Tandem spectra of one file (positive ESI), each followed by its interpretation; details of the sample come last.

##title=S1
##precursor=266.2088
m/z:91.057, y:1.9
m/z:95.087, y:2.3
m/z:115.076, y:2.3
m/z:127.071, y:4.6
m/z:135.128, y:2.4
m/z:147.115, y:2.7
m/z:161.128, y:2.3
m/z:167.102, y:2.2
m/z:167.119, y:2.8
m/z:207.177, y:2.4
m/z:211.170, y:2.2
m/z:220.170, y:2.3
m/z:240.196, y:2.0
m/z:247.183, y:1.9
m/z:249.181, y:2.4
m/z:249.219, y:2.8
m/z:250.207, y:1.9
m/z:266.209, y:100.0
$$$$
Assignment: Tentative composition C14H29NNaO2+. Another ion of the same compound would help confirm this. Eluted at 5.5 min.

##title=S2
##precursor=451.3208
m/z:102.063, y:4.3
m/z:133.100, y:6.3
m/z:268.263, y:100.0, id:C17H34NO+ (C5H13NO4S lost)
m/z:269.266, y:15.1
m/z:449.281, y:9.2
m/z:451.321, y:60.8, id:precursor
$$$$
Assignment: Tentatively CCCCCCCCCCCCCC(=O)NCCC[N+](C)(C)CC(O)CS(=O)(=O)[O-] or a related isomer (C22H46N2O5S, [M+H]+). A better scan would help confirm this. Eluted at 5.4 min.
Structure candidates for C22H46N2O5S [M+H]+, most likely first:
  0.62 CCCCCCCCCCCCCC(=O)NCCC[N+](C)(C)CC(O)CS(=O)(=O)[O-]
  0.38 something else

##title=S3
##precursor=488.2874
m/z:135.114, y:7.6
m/z:163.112, y:12.6, id:C11H15O+
m/z:171.101, y:13.5, id:C9H15O3+
m/z:181.124, y:7.5
m/z:189.114, y:13.5, id:C12H15NO+•
m/z:227.126, y:100.0, id:C12H19O4+
m/z:228.134, y:8.8
m/z:245.139, y:78.0, id:C12H21O5+
m/z:246.143, y:10.0
m/z:247.146, y:8.4
m/z:283.151, y:21.1, id:C15H23O5+
m/z:451.272, y:7.6
m/z:453.252, y:60.8
m/z:453.329, y:8.6
m/z:454.252, y:16.9, id:C24H38O8+•
m/z:455.253, y:8.3
m/z:469.243, y:8.0
m/z:471.267, y:13.2
$$$$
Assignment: Tentative composition C24H42NO9+. Eluted at 4.9 min.

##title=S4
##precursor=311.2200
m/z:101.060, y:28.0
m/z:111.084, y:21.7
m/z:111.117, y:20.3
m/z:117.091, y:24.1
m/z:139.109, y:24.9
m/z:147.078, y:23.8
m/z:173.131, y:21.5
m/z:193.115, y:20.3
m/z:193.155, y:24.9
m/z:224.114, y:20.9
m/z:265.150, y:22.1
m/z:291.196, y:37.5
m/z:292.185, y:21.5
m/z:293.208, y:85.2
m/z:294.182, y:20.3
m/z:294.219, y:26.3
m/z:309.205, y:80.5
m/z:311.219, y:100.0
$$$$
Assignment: Tentative composition C18H31O4+. A better scan would help confirm this. Much of the strong signal is not assigned to this ion. Eluted at 5.2 min.

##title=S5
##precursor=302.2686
m/z:183.171, y:7.6
m/z:226.216, y:16.8, id:C14H28NO+ (C3H8O2 lost)
m/z:234.220, y:4.3, id:C16H28N+ (CH8O3 lost)
m/z:236.235, y:15.3, id:C16H30N+ (CH6O3 lost)
m/z:237.244, y:4.7
m/z:246.225, y:7.6
m/z:248.228, y:4.7
m/z:264.230, y:5.3
m/z:266.248, y:100.0, id:C17H32NO+ (2 H2O lost)
m/z:267.249, y:26.2
m/z:284.259, y:18.0, id:C17H34NO2+ (H2O lost)
m/z:285.201, y:4.3
m/z:302.270, y:10.0, id:precursor
$$$$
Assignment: Tentative composition C17H36NO3+. A better scan would help confirm this. Eluted at 4.8 min.
Structure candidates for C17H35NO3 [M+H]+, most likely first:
  0.12 2-dodecyl-5-(hydroxymethyl)pyrrolidine-3,4-diol, CCCCCCCCCCCCC1NC(CO)C(O)C1O
  0.08 2-(hydroxymethyl)-6-undecylpiperidine-3,4-diol, CCCCCCCCCCCC1CC(O)C(O)C(CO)N1
  0.06 2-(1-hydroxytridecyl)pyrrolidine-3,4-diol, CCCCCCCCCCCCC(O)C1NCC(O)C1O
  0.04 2-dodecylpiperidine-3,4,5-triol, CCCCCCCCCCCCC1NCC(O)C(O)C1O
  0.70 something else

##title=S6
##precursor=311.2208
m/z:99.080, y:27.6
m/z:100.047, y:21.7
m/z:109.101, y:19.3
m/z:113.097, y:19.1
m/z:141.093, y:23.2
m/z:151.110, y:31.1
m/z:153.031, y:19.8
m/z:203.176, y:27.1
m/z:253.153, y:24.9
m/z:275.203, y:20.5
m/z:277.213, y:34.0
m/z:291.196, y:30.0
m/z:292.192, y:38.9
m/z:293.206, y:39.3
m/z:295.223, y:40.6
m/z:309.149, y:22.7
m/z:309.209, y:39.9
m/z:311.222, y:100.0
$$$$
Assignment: Tentative composition C18H31O4+. A better scan would help confirm this. Much of the strong signal is not assigned to this ion. Eluted at 5.2 min.

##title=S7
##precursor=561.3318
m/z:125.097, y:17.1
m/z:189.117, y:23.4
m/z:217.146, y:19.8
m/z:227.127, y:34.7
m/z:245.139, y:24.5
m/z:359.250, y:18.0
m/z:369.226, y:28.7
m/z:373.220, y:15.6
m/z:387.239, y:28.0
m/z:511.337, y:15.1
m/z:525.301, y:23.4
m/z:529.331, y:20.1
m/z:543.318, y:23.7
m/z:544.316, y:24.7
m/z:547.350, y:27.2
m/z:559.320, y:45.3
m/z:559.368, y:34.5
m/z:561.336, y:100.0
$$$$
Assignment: Precursor loses H2O to 543.318. By mass alone: 125.097 C8H13O+. No formula scored well. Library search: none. Eluted at 5.3 min.

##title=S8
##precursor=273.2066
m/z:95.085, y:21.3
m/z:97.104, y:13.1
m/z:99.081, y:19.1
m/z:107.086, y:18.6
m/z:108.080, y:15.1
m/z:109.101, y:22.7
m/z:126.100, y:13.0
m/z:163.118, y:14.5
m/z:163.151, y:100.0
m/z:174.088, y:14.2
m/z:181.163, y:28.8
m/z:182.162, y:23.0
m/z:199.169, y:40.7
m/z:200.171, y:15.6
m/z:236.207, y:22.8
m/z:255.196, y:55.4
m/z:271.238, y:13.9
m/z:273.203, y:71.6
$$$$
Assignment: Tentative composition C15H29O4+. Eluted at 5.6 min.

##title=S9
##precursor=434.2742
m/z:123.078, y:21.5
m/z:125.100, y:36.8
m/z:139.051, y:18.6
m/z:189.115, y:15.2, id:C12H15NO+•
m/z:195.136, y:18.9, id:C12H19O2+
m/z:227.129, y:61.5, id:C12H19O4+
m/z:228.130, y:14.0
m/z:229.144, y:44.8, id:C12H21O4+
m/z:239.156, y:13.7
m/z:245.139, y:73.4, id:C12H21O5+ (C9H19NO3 lost)
m/z:279.154, y:13.3
m/z:399.237, y:100.0, id:C21H35O7+ (H2O + NH3 lost)
m/z:400.247, y:37.2, id:C21H36O7+•
m/z:415.236, y:28.1
m/z:416.317, y:13.6
m/z:417.266, y:26.4
m/z:432.238, y:33.1
m/z:432.283, y:12.7
$$$$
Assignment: Tentative composition C21H40NO8+. Eluted at 4.9 min.

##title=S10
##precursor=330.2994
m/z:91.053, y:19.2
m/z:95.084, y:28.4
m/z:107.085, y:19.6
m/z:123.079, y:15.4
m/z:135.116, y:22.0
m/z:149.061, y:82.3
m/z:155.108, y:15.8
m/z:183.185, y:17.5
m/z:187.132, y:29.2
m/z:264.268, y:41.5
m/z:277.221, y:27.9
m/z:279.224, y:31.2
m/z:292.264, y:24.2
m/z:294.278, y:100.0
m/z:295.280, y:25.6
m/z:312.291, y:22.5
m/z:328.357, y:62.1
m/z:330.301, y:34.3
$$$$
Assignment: Tentative composition C19H40NO3+. Eluted at 5.4 min.

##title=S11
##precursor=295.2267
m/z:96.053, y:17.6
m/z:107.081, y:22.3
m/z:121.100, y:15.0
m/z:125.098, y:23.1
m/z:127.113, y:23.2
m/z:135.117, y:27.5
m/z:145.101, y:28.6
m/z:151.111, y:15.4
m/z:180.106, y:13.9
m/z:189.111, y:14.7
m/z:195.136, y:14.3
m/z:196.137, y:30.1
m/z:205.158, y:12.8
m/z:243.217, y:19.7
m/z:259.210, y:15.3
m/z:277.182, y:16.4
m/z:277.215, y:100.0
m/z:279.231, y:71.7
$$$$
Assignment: Ion formula C18H31O3+; adduct and structure open. Eluted at 5.5 min.

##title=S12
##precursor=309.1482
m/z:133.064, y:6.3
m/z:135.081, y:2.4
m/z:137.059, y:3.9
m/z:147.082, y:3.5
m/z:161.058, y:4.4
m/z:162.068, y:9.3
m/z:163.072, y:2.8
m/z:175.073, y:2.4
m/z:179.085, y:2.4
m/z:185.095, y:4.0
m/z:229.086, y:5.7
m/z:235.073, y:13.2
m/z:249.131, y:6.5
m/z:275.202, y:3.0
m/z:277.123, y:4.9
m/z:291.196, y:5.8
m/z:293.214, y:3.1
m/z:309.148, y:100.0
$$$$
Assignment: Tentative composition C20H21O3+. Eluted at 5.0 min.

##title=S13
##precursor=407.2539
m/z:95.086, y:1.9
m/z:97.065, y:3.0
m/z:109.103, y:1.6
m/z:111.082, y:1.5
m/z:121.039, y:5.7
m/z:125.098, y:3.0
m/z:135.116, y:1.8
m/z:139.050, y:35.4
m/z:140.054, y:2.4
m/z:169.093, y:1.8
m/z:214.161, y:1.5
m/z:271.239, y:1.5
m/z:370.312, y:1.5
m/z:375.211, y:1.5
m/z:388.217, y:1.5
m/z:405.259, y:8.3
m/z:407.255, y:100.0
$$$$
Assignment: By mass alone: 135.116 C10H15+, 97.065 C6H9O+, 95.086 C7H11+. Tentative formulas, best first: C22H35N2O5+ 0.17. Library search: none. Eluted at 4.9 min.

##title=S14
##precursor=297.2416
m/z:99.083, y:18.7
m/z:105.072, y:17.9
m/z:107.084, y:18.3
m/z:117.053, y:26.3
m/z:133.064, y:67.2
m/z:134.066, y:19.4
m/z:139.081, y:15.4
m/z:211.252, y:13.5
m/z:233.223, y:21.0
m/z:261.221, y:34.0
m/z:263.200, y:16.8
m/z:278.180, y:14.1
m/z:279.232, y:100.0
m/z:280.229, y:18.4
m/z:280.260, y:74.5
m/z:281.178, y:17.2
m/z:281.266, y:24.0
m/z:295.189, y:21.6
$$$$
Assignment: Ion formula C18H33O3+; adduct and structure open. Much of the strong signal is not assigned to this ion. Eluted at 5.1 min.

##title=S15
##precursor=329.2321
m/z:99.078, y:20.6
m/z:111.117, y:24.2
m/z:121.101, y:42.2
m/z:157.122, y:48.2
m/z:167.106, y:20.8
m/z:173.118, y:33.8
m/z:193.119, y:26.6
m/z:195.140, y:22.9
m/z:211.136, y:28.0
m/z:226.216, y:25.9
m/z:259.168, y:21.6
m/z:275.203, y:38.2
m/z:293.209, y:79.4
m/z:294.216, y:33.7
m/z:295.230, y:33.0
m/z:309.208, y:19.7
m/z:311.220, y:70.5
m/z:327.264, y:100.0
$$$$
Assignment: Ion formula C18H33O5+; adduct and structure open. Eluted at 4.7 min.

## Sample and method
Organism listed for the study: Homo sapiens
Instrument: maXis
Preparation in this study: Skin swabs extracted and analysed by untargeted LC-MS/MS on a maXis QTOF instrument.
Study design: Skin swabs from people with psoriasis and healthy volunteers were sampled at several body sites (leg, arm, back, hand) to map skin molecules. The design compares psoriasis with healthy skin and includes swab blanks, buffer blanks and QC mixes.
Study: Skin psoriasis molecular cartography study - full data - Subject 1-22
